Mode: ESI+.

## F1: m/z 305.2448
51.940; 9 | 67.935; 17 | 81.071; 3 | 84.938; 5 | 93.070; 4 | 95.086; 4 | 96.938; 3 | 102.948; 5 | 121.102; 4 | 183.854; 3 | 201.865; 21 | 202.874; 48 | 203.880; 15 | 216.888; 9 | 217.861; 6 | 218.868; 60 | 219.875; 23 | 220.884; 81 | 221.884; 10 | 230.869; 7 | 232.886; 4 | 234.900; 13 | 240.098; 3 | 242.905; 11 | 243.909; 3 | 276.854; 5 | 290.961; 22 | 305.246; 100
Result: Composition C18H34NaO2+; not identified further. Another ion of the same compound would help confirm this. Much of the strong signal is not assigned to this ion. The spectrum may be mixed. Retention 15.4 min. Collision energy 32.

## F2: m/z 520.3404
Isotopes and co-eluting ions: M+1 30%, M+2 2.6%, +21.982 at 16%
60.081; 1 | 86.097; 7 <C5H12N+> | 104.107; 2 | 125.000; 5 <C2H6O4P+> | 184.074; 100 <C5H15NO4P+> | 502.327; 1 | 520.341; 3 <C26H51NO7P+ (precursor)>
Result: Ion C26H51NO7P+, likely [M+H]+ of C26H50NO7P; structure open. Class: Glycerophospholipids. Retention 15.3 min. Collision energy 32.

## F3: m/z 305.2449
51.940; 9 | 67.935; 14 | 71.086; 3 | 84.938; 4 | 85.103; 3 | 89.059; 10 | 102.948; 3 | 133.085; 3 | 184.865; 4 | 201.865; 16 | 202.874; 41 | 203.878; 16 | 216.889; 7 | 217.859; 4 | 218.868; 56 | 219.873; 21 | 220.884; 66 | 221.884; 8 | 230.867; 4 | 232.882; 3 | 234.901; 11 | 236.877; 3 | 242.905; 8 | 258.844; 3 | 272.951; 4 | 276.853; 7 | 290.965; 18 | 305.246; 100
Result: Composition C18H34NaO2+; not identified further. Another ion of the same compound would help confirm this. Much of the strong signal is not assigned to this ion. The spectrum may be mixed. Retention 15.3 min. Collision energy 32.

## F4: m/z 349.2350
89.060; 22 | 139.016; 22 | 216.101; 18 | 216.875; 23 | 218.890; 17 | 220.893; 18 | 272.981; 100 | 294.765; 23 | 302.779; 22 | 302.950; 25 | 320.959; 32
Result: Tentative composition C19H34NaO4+. Another ion of the same compound would help confirm this. The spectrum may be mixed. Retention 15.3 min. Collision energy 32.

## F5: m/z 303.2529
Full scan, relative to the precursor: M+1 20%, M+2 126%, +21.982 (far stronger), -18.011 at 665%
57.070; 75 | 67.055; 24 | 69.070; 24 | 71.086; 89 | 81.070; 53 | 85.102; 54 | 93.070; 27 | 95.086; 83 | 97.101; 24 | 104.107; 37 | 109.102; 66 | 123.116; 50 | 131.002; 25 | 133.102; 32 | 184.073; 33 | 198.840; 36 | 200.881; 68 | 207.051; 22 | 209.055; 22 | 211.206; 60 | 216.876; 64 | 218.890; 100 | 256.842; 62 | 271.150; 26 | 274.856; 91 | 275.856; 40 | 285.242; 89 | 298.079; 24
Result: Precursor loses H2O to 285.242. Small ions: 97.101 C7H13+, 95.086 C7H11+, 93.070 C7H9+, 85.102 C6H13+, 81.070 C6H9+, 71.086 C5H11+, 69.070 C5H9+, 67.055 C5H7+, 57.070 C4H9+. Retention 15.4 min. Collision energy 32.

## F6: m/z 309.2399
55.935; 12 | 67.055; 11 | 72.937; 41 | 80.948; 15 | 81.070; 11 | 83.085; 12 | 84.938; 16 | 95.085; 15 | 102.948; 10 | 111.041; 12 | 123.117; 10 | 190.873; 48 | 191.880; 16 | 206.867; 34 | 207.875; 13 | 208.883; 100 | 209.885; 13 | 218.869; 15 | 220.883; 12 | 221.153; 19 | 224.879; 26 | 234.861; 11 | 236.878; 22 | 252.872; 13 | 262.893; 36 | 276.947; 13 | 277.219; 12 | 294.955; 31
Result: Small ions: 95.085 C7H11+, 83.085 C6H11+, 81.070 C6H9+, 67.055 C5H7+. The spectrum may be mixed. Retention 15.3 min. Collision energy 32.

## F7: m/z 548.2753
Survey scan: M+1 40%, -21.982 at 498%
57.070; 5 <C4H9+> | 63.938; 4 | 80.948; 7 | 104.107; 15 <C5H14NO+> | 107.049; 100 <C7H7O+> | 120.967; 10 | 149.060; 81 <C9H9O2+> | 160.920; 5 | 163.112; 13 <C11H15O+> | 164.009; 7 <C2H8NNaO4P+> | 167.070; 30 <C9H11O3+> | 184.074; 20 | 185.078; 6 | 186.078; 11 | 205.126; 8 | 407.264; 6 | 419.352; 21 | 505.232; 10 <C25H39NaO7P+ (C2H5N lost)>
Result: Ion C27H44NNaO7P+, likely [M+Na]+ of C27H44NO7P; structure open. Class: Glycerophospholipids. Retention 15.4 min. Collision energy 32.

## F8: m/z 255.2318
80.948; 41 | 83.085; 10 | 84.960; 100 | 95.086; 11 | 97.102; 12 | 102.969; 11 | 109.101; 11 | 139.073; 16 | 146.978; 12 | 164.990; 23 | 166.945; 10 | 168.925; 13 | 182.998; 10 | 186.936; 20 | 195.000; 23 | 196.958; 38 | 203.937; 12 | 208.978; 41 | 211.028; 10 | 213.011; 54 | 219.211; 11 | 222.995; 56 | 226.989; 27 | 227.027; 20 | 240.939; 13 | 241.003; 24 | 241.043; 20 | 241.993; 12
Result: Tentative composition C16H31O2+. The call may need more than this one scan. Much of the strong signal is not assigned to this ion. The spectrum may be mixed. Retention 15.4 min. Collision energy 32.

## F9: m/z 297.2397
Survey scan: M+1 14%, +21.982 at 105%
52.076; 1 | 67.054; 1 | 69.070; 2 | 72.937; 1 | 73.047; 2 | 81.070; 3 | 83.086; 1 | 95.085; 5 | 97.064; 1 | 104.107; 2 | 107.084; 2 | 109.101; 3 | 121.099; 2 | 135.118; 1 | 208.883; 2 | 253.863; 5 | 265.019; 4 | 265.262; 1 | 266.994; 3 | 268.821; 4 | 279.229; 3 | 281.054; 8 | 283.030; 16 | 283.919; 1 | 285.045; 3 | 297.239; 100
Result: Reads as siloxane background ion. This scan alone may not settle the call. Retention 15.3 min. Collision energy 32.

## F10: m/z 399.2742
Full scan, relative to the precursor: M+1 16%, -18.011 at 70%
57.070; 63 <C4H9+> | 67.054; 46 <C5H7+> | 69.033; 48 <C4H5O+> | 69.070; 43 <C5H9+> | 80.948; 28 | 81.033; 51 <C5H5O+> | 81.070; 94 <C6H9+> | 83.086; 93 <C6H11+> | 95.085; 90 <C7H11+> | 97.029; 63 <C5H5O2+> | 107.086; 39 <C8H11+> | 108.092; 31 | 109.027; 29 | 109.103; 49 | 111.044; 39 <C6H7O2+> | 121.101; 49 <C9H13+> | 123.117; 38 <C9H15+> | 127.039; 62 <C6H7O3+> | 130.046; 33 | 133.102; 45 | 135.117; 68 <C10H15+> | 149.133; 52 <C11H17+> | 237.223; 62 | 339.325; 100 | 340.326; 54 | 345.242; 68 <C22H33O3+ (3 H2O lost)> | 363.253; 50 <C22H35O4+ (2 H2O lost)> | 381.266; 49
Result: Composition C22H39O6+; not identified further. Retention 15.3 min. Collision energy 32.

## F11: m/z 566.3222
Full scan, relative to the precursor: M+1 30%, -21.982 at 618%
60.081; 2 | 67.054; 1 | 71.073; 2 | 79.054; 1 | 81.070; 2 | 86.097; 17 <C5H12N+> | 91.054; 2 | 93.070; 2 | 95.085; 2 | 104.107; 100 <C5H14NO+> | 105.070; 1 | 146.982; 28 <C2H5NaO4P+> | 176.993; 1 | 361.274; 4 | 383.258; 3 | 463.220; 1 | 507.065; 1 | 507.248; 63 <C25H41NaO7P+ (C3H9N lost)> | 566.323; 22 <C28H50NNaO7P+ (precursor)>
Result: Tentatively the lipid LPC 20:4 (C28H50NO7P, [M+Na]+). Retention 15.4 min. Collision energy 32.

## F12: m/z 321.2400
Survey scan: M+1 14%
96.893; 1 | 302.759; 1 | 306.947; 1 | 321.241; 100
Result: Composition C18H34NaO3+; not identified further. Another ion of the same compound would help confirm this. Retention 15.4 min. Collision energy 32.

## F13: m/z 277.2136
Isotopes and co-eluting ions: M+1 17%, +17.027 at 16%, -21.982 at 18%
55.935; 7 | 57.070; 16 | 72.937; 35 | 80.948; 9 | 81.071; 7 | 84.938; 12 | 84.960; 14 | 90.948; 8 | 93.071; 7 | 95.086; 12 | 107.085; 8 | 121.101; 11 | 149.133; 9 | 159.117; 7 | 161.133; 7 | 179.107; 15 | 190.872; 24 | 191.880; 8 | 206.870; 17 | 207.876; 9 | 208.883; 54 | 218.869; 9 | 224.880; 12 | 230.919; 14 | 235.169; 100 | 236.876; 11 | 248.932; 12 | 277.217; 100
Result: Tentative composition C18H29O2+. Retention 15.4 min. Collision energy 32.

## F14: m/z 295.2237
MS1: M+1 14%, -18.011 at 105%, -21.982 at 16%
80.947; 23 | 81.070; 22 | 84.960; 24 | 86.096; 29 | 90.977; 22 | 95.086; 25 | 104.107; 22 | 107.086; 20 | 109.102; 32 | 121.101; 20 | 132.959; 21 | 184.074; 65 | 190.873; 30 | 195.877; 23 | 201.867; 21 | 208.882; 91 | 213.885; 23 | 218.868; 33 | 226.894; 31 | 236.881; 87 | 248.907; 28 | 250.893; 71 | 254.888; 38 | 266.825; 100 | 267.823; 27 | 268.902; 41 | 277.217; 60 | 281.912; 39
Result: Small ions: 104.107 C5H14NO+, 95.086 C7H11+, 86.096 C5H12N+, 81.070 C6H9+. Often a marker: 104.107 (choline); isomers are possible. Retention 15.4 min. Collision energy 32.

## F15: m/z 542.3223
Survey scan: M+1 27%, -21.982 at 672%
60.081; 2 | 67.054; 2 | 69.070; 1 | 71.073; 1 | 81.070; 2 | 86.096; 16 <C5H12N+> | 95.086; 2 | 104.107; 100 <C5H14NO+> | 109.101; 1 | 146.982; 20 <C2H5NaO4P+> | 337.274; 4 <C21H37O3+> | 439.222; 1 | 483.248; 43 <C23H41NaO7P+ (C3H9N lost)> | 542.322; 15 <C26H50NNaO7P+ (precursor)>
Result: Ion C26H50NNaO7P+, likely [M+Na]+ of C26H50NO7P; structure open. Class: Glycerophospholipids. Retention 15.4 min. Collision energy 32.

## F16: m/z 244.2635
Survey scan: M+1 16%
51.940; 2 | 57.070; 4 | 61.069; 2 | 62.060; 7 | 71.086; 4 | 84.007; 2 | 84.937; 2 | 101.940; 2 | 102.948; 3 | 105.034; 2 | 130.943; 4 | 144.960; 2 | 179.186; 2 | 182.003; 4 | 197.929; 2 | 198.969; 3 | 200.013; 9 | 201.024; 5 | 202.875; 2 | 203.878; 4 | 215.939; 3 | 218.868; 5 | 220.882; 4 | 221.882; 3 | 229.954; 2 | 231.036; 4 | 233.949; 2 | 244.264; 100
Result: Ion C15H34NO+, likely [M+H]+ of C15H33NO; structure open. Retention 15.4 min. Collision energy 32.

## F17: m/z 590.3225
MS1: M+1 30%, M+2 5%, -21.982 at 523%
59.024; 3 | 67.054; 7 <C5H7+> | 71.073; 3 | 79.054; 7 <C6H7+> | 81.070; 6 <C6H9+> | 86.097; 33 <C5H12N+> | 91.054; 8 <C7H7+> | 93.071; 6 <C7H9+> | 95.086; 3 | 104.107; 8 <C5H14NO+> | 105.070; 6 <C8H9+> | 107.085; 4 | 117.069; 3 | 119.086; 4 <C9H11+> | 121.101; 2 | 131.086; 4 | 133.101; 3 | 145.101; 3 | 146.954; 2 | 146.982; 100 <C2H5NaO4P+> | 159.116; 1 | 250.980; 3 | 302.820; 2 | 385.275; 17 <C25H37O3+> | 407.256; 35 | 531.248; 75 <C27H41NaO7P+ (C3H9N lost)> | 531.441; 2 | 590.320; 31 <C30H50NNaO7P+ (precursor)>
Result: Tentatively the lipid LPC 22:6 (C30H50NO7P, [M+Na]+). Retention 15.3 min. Collision energy 32.

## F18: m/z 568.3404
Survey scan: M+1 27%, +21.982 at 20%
60.081; 3 | 86.097; 15 <C5H12N+> | 104.107; 23 <C5H14NO+> | 105.110; 4 | 125.000; 8 <C2H6O4P+> | 146.982; 3 | 184.074; 100 <C5H15NO4P+> | 205.264; 1 | 312.676; 1 | 465.083; 1 | 508.253; 2 | 509.254; 7 | 550.329; 1 | 568.333; 8
Result: Likely the lipid LPC 22:6 (C30H50NO7P, [M+H]+). Retention 15.4 min. Collision energy 32.

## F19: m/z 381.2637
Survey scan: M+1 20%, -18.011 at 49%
71.085; 34 | 81.034; 52 <C5H5O+> | 81.070; 73 <C6H9+> | 83.086; 43 <C6H11+> | 95.086; 83 <C7H11+> | 100.112; 44 | 109.102; 57 <C8H13+> | 135.118; 31 <C10H15+> | 188.839; 33 | 265.270; 57 | 284.294; 50 | 307.137; 54 | 345.245; 77 | 363.254; 100 <C22H35O4+ (H2O lost)>
Result: Tentative composition C22H37O5+. Retention 15.3 min. Collision energy 32.
Ranked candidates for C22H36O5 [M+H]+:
4-hydroxy-6-(17-hydroxy-2-oxoheptadecyl)pyran-2-one, O=C(CCCCCCCCCCCCCCCO)Cc1cc(O)cc(=O)o1 0.11
Limaprost, CCCCC(C)CC(O)C=CC1C(O)CC(=O)C1CCCCC=CC(=O)O 0.11
CC1C=C(CCCCCCCCCCCCC2C(=O)OC(C)C2O)C(=O)O1 0.08
none of these 0.70

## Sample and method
Organism: Homo sapiens
MS platform: Thermo Q Exactive HF-X Orbitrap
Study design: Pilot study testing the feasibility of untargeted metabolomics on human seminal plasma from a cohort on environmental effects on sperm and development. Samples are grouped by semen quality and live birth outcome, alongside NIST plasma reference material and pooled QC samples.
Run details: run type: standard; material: NIST SRM 1950 blood plasma; chromatography: Reversed phase; Acquity UPLC HSS T3 C18 (100 x 2.1mm, 1.8um)
Data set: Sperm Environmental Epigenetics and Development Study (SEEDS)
